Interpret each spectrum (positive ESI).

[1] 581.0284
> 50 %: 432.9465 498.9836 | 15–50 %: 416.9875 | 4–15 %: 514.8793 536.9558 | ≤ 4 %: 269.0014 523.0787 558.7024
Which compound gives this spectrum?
Likely inorganic or metal-containing ion. tR 3.2 min.

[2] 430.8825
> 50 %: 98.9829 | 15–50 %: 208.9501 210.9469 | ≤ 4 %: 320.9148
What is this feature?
Likely inorganic or metal-containing ion. tR 3.4 min.

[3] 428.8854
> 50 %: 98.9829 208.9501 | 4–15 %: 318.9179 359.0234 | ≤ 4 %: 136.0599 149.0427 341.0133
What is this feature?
Likely inorganic or metal-containing ion. tR 3.4 min.

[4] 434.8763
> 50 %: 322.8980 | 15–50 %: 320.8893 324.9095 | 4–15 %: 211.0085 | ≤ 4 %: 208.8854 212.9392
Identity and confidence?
Likely inorganic or metal-containing ion. tR 3.6 min.

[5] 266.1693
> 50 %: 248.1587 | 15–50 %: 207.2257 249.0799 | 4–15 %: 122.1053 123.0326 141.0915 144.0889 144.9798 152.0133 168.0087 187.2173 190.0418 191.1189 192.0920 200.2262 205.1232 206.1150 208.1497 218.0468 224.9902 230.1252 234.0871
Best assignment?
Losses from the precursor: H2O to 248.1587. No formula scored well. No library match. tR 3.8 min.

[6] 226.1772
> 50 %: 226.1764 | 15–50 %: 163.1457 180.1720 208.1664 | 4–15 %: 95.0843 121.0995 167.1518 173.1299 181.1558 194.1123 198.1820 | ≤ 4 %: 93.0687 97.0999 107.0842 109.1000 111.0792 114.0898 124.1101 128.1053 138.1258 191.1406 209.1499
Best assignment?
Losses from the precursor: H2O to 208.1664, CO to 198.1820, CH3NO to 181.1558, CH2O2 to 180.1720. No formula scored well. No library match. tR 3.8 min.

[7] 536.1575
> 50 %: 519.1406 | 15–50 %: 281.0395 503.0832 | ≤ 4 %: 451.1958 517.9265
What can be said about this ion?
Likely siloxane background ion. This scan alone may not settle the call. tR 4.0 min.

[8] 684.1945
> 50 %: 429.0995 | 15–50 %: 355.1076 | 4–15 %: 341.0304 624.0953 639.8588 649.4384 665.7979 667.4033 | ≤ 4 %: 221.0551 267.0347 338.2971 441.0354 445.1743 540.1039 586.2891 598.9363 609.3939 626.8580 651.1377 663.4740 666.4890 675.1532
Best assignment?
Likely siloxane background ion. This scan alone may not settle the call. tR 4.1 min.

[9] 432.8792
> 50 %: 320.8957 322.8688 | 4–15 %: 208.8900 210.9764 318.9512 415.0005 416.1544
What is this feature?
Likely inorganic or metal-containing ion. This scan alone may not settle the call. tR 4.3 min.

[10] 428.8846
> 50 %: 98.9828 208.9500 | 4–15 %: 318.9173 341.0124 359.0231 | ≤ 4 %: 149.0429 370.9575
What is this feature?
Likely inorganic or metal-containing ion. tR 4.5 min.

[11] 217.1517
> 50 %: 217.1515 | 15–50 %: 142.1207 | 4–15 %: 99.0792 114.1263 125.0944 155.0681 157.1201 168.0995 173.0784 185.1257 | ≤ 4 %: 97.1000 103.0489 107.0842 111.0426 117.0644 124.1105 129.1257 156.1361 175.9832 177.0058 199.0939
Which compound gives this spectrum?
Losses from the precursor: CH4O to 185.1257, C2H5NO2 to 142.1207. No formula scored well. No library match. tR 4.8 min.

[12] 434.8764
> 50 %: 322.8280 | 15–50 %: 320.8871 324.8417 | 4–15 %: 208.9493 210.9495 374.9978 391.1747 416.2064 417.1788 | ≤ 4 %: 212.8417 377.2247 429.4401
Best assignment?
Likely inorganic or metal-containing ion. This scan alone may not settle the call. tR 5.0 min.

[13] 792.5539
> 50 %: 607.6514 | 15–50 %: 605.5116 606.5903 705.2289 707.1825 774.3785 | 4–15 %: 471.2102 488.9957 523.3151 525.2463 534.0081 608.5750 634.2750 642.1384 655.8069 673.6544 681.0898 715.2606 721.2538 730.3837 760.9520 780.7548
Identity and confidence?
Ion formula probably C45H79NO8P+. Some main peaks are unassigned, so the spectrum may be mixed. tR 5.1 min.

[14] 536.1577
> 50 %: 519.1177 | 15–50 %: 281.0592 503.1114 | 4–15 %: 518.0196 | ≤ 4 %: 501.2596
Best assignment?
Likely siloxane background ion. This scan alone may not settle the call. tR 5.2 min.

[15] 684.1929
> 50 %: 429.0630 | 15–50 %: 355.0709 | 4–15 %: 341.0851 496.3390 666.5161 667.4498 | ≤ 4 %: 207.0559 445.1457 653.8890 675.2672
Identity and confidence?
Likely siloxane background ion. This scan alone may not settle the call. tR 5.3 min.

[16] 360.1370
> 50 %: 247.0906 [C13H15N2OS+] | 15–50 %: 343.1119 [C18H19N2O3S+ (loss of NH3)] | 4–15 %: 136.1198 241.2306 290.2495 324.2761 325.1893 342.1328 | ≤ 4 %: 302.2772 344.1779
Identity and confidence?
Ion formula probably C18H22N3O3S+. tR 5.5 min.

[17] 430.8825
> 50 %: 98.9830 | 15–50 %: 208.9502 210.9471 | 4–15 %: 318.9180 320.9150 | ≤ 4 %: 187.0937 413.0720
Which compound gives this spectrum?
Likely inorganic or metal-containing ion. tR 5.6 min.

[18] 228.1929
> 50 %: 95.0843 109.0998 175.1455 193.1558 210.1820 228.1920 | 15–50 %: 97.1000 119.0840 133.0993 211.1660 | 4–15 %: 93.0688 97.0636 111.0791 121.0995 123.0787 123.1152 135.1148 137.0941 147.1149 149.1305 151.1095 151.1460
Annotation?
Losses from the precursor: NH3 to 211.1660, H2O to 210.1820, H2O + NH3 to 193.1558. No formula scored well. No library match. tR 5.7 min.

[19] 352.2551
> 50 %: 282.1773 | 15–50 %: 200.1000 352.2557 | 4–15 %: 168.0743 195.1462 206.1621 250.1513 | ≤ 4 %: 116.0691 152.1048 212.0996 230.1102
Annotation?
No formula scored well. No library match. tR 6.0 min.

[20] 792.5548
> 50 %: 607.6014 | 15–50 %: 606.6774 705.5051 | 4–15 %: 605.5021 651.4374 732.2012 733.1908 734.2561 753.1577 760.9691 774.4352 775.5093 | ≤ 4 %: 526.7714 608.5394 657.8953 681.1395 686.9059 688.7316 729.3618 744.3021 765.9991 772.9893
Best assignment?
Ion formula probably C45H79NO8P+. tR 6.0 min.

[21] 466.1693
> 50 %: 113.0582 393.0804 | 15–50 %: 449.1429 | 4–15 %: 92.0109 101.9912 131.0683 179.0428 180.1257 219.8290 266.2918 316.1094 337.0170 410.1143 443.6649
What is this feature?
Losses from the precursor: NH3 to 449.1429. No formula scored well. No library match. tR 6.2 min.

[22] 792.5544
> 50 %: 607.6082 [C43H77N+•] | 15–50 %: 705.6053 774.3153 | 4–15 %: 242.0961 [C18H12N+] 342.4092 605.7810 606.7463 662.1864 702.2928 718.2112 740.9819 748.4503 757.6239 771.5383 775.4128 783.6832 | ≤ 4 %: 461.4496 531.1973 686.9259 709.2927 720.2264 770.5189
Which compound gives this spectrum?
A weak lead: PE 40:6, C45H78NO8P, [M+H]+. This scan alone may not settle the call. tR 7.1 min.

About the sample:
Sample origin: Homo sapiens
Instrument: LTQ Orbitrap Velos
Study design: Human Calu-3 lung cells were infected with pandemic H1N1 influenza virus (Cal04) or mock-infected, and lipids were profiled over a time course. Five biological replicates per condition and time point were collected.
Preparation in this study: MPLEx chloroform/methanol extraction of cell monolayers; lipid (organic) phase analysed by LC-MS/MS on an LTQ Orbitrap Velos, positive mode, C18 (HSST3) column.
This injection: extract: MPLEx chloroform/methanol, organic phase (lipids); time: 48 h; treatment: pandemic H1N1 influenza virus (Cal04); strain: Calu-3; material: cultured lung cells, lipid extract; method: lipidomics LC-MS/MS, positive mode, C18 column, LTQ Orbitrap Velos
Project: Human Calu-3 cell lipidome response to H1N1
Keywords: omics, lipidomics, H7N9
